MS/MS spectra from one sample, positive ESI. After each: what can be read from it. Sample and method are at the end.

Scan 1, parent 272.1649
strong (>30%): 146.059 [C9H8NO+] 147.068 159.067 175.063 186.056 [C11H8NO2+] 188.072 [C11H10NO2+]
medium (5-30%): 62.055 109.098 117.060 128.048 134.059 [C8H8NO+] 148.087 160.068 161.109 168.073 172.076 [C11H10NO+] 174.055 [C10H8NO2+] 176.070 [C10H10NO2+] 181.088 182.059 187.058 187.100 199.065 200.068 225.112 228.106 233.061 272.162 [precursor]
-> Ion C17H22NO2+, likely [M+H]+ of C17H21NO2; structure open. Confidence 0.79. Eluted at 10.7 min.

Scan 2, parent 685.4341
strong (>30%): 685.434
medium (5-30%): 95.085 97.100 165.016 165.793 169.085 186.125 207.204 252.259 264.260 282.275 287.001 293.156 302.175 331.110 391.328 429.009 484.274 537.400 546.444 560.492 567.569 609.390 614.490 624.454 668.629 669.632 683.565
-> Ion formula C42H63NaO4P+; adduct and structure open. Another ion of the same compound would help confirm this. Eluted at 12.8 min.

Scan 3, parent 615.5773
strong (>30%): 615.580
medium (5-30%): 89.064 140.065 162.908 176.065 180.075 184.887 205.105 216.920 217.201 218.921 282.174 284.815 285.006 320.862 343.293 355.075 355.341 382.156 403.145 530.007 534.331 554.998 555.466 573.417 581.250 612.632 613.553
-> Ion formula probably C38H76N2NaO2+. Another ion of the same compound would help confirm this. Some main peaks are unassigned, so the spectrum may be mixed. Eluted at 13.1 min.

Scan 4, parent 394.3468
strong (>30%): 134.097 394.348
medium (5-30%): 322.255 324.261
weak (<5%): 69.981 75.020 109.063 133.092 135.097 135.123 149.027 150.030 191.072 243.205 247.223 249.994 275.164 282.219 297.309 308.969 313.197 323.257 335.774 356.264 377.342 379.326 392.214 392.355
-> [M+H]+ of C28H43N; a weak lead is DODPA, CC(C)(C)CC(C)(C)c1ccc(Nc2ccc(C(C)(C)CC(C)(C)C)cc2)cc1 or something close to it. Eluted at 10.5 min.

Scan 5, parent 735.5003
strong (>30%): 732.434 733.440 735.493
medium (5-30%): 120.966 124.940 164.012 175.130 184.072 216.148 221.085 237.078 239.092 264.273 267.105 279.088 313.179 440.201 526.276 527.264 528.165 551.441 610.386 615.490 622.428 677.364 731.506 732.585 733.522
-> Ion formula probably C40H73NaO8P+. Another ion of the same compound would help confirm this. Some main peaks are unassigned, so the spectrum may be mixed. Eluted at 11.0 min.

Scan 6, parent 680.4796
strong (>30%): 495.264 [C30H40O4P+] 496.264 [C29H39NO4P+] 551.329 [C34H48O4P+] 552.330 607.392 [C38H56O4P+] 608.396 663.456 [C42H64O4P+]
medium (5-30%): 201.122 218.922 292.302 [C20H38N+] 299.159 345.256 391.088 439.204 [C26H32O4P+] 440.215 538.393 553.335 609.400 631.419 663.531 664.458 665.458 677.409 678.404
weak (<5%): 177.111 383.140 [C22H24O4P+] 607.863 613.489
-> Ion formula probably C42H67NO4P+. Confidence 0.86. Eluted at 12.9 min.

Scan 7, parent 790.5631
strong (>30%): 184.073 [C5H15NO4P+] 260.164 [C16H22NO2+] 261.165
medium (5-30%): 87.046 125.002 147.072 157.123 [C9H17O2+] 163.152 173.155 [C10H21O2+] 175.058 177.122 185.082 [C9H13O4+] 203.123 258.147 259.038 263.075 315.219 321.144 [C14H26O6P+] 375.287 [C24H39O3+] 513.404 [C30H58O4P+] 534.622 545.357 553.378 553.412 [C32H57O7+] 554.386 588.664 689.643 788.616
-> Tentatively the lipid PC 34:2;O2 (C42H81NO10P, [M]+). Confidence 0.57. Eluted at 11.0 min.

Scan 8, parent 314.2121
strong (>30%): 174.053 175.063 186.056 [C11H8NO2+] 314.212 [precursor]
medium (5-30%): 146.059 [C9H8NO+] 147.067 148.070 149.119 155.063 161.054 175.093 176.066 187.059 188.069 188.113 189.079 198.103 200.070 [C12H10NO2+] 201.077 213.067 215.086 242.121 256.132 [C16H18NO2+] 259.157 285.215 292.945 312.199 312.364
-> Ion C20H28NO2+, likely [M+H]+ of C20H27NO2; structure open. Class: Quinolines and derivatives. Confidence 0.78. Eluted at 11.9 min.
Candidates for C20H27NO2 [M+H]+, with the chance of each: 1-hydroxy-2-[(Z)-undec-4-enyl]quinolin-4-one, CCCCCCC=CCCCc1cc(=O)c2ccccc2n1O 0.19; none of these 0.81

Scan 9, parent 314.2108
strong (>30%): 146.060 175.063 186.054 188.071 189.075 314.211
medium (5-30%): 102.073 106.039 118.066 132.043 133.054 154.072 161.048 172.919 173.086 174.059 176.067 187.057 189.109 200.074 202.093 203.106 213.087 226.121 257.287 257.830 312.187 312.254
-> Ion C20H28NO2+, likely [M+H]+ of C20H27NO2; structure open. Eluted at 12.4 min.

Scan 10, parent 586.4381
strong (>30%): 418.247 [C24H37NO3P+] 474.314 [C28H45NO3P+] 530.376 [C32H53NO3P+]
medium (5-30%): 113.071 138.905 191.181 226.094 263.172 282.141 316.880 341.355 378.397 387.022 417.342 419.249 469.312 473.481 474.216 474.260 474.382 475.319 476.313 529.600 531.383 583.554 584.529 584.610 586.432 [precursor]
-> Ion C36H61NO3P+, likely [M+H]+ of C36H60NO3P; structure open. Class: Benzene and substituted derivatives. This scan alone may not settle the call. Confidence 0.77. Eluted at 11.7 min.
Candidates for C36H60NO3P [M+H]+, with the chance of each: CCCCN(CCCC)P(=O)(Oc1ccc(C(C)(C)C)cc1C(C)(C)C)Oc1ccc(C(C)(C)C)cc1C(C)(C)C (in silico) 0.09; CC(C)(C)c1cc(C(C)(C)C)c(OP(N)(=O)Oc2c(C(C)(C)C)cc(C(C)(C)C)cc2C(C)(C)C)c(C(C)(C)C)c1 (in silico) 0.03; none of these 0.88

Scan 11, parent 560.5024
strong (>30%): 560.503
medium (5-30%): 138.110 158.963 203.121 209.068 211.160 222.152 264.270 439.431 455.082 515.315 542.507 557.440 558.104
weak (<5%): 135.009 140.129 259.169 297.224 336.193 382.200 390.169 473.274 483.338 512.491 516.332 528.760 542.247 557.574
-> Ion formula C34H67NNaO3+; adduct and structure open. Another ion of the same compound would help confirm this. Eluted at 12.5 min.

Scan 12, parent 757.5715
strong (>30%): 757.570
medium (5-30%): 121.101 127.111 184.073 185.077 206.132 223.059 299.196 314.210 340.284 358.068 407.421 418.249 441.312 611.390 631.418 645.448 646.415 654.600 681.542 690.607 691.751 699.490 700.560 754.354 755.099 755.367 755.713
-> Ion formula probably C45H78N2O5P+. This scan alone may not settle the call. Eluted at 11.8 min.

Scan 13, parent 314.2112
strong (>30%): 175.062 188.073 314.212 [precursor]
medium (5-30%): 118.064 [C8H8N+] 134.063 146.061 [C9H8NO+] 147.068 150.055 [C8H8NO2+] 158.060 [C10H8NO+] 160.076 [C10H10NO+] 162.052 173.055 174.054 [C10H8NO2+] 176.067 177.113 184.076 [C12H10NO+] 186.055 [C11H8NO2+] 186.089 187.060 189.077 198.089 200.067 201.080 202.084 214.093 262.965 312.203 312.359
-> Ion C20H28NO2+, likely [M+H]+ of C20H27NO2; structure open. Confidence 0.85. Eluted at 11.4 min.
Candidates for C20H27NO2 [M+H]+, with the chance of each: CCCCCCCCC=CCc1[nH]c2ccccc2c(=O)c1O (in silico) 0.15; 1-hydroxy-2-[(Z)-undec-4-enyl]quinolin-4-one, CCCCCCC=CCCCc1cc(=O)c2ccccc2n1O 0.04; none of these 0.81

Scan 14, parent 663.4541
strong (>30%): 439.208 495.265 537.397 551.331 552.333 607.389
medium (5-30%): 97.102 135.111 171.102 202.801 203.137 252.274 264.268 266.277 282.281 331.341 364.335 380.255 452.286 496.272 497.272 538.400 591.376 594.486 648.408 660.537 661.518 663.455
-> [M+H]+ of C42H63O4P; a weak lead is Tris(2,4-di-tert-butylphenyl)phosphate, CC(C)(C)c1ccc(OP(=O)(Oc2ccc(C(C)(C)C)cc2C(C)(C)C)Oc2ccc(C(C)(C)C)cc2C(C)(C)C)c(C(C)(C)C)c1 or something close to it. Eluted at 12.8 min.

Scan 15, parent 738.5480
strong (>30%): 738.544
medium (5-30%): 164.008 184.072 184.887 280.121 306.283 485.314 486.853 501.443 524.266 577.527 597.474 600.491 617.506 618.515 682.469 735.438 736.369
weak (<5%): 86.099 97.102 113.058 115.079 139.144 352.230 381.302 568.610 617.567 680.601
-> Ion formula C40H77NNaO9+; adduct and structure open. Another ion of the same compound would help confirm this. Eluted at 10.6 min.

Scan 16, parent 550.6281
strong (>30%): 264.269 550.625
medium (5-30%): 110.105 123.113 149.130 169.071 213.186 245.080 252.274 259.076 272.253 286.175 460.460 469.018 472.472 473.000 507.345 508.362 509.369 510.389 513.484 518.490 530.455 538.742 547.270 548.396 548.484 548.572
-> Ion formula probably C38H80N+. Some main peaks are unassigned, so the spectrum may be mixed. Eluted at 11.9 min.

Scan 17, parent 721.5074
strong (>30%): 685.437
medium (5-30%): 379.078 495.263 [C30H40O4P+] 496.263 [C29H39NO4P+] 551.329 [C34H48O4P+] 552.328 [C33H47NO4P+] 553.329 607.391 [C38H56O4P+] 607.493 608.396 627.529 [C43H67N2O+] 663.455 [C42H64O4P+] 664.453 [C41H63NO4P+] 686.433
weak (<5%): 87.046 135.109 165.100 184.081 261.183 302.825 303.753 374.171 395.318 495.002 538.412 610.402 660.528 703.449
-> Ion formula probably C44H70N2O4P+. Another ion of the same compound would help confirm this. Confidence 0.82. Eluted at 12.9 min.

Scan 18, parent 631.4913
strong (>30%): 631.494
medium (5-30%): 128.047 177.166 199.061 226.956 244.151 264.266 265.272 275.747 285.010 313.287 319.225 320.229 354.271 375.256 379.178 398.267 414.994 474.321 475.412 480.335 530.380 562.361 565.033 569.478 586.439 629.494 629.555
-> Ion formula probably C37H68NaO6+. This scan alone may not settle the call. Some main peaks are unassigned, so the spectrum may be mixed. Eluted at 11.7 min.

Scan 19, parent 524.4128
strong (>30%): 260.164 [C16H22NO2+]
medium (5-30%): 123.118 [C9H15+] 159.089 165.090 191.030 192.051 196.111 [C14H14N+] 206.892 232.139 256.262 [C16H34NO+] 261.165 266.290 268.295 284.222 [C16H30NO3+] 286.190 286.311 [C18H40NO+] 286.984 288.192 289.204 320.984 326.295 336.269 [C24H34N+] 357.146 401.221 455.264 486.371 506.532 522.587
-> Ion formula probably C34H54NO3+. This scan alone may not settle the call. Confidence 0.73. Eluted at 11.6 min.

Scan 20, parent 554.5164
strong (>30%): 252.269 [C17H34N+] 264.271 [C18H34N+]
medium (5-30%): 87.045 [C4H7O2+] 96.081 [C6H10N+] 109.101 [C8H13+] 123.119 139.082 204.995 252.130 253.273 265.272 266.943 282.281 [C18H36NO+] 327.014 518.506 522.835 536.316 551.616 552.635
weak (<5%): 97.102 [C7H13+] 98.110 282.316 [C19H40N+] 283.275 298.291 299.353 311.280 485.356 538.302
-> Probably Cer 34:1;O3, C34H67NO4, as [M+H]+. Confidence 0.74. Eluted at 11.8 min.

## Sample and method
Source given for the study: Homo sapiens
Mass spectrometer: maXis
Preparation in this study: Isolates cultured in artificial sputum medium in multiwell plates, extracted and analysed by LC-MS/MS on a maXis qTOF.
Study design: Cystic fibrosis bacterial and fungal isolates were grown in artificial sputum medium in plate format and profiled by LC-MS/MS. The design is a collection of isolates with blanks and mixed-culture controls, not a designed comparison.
Material: culture
Medium: artificial sputum medium
Study: CF Strains ASM Media
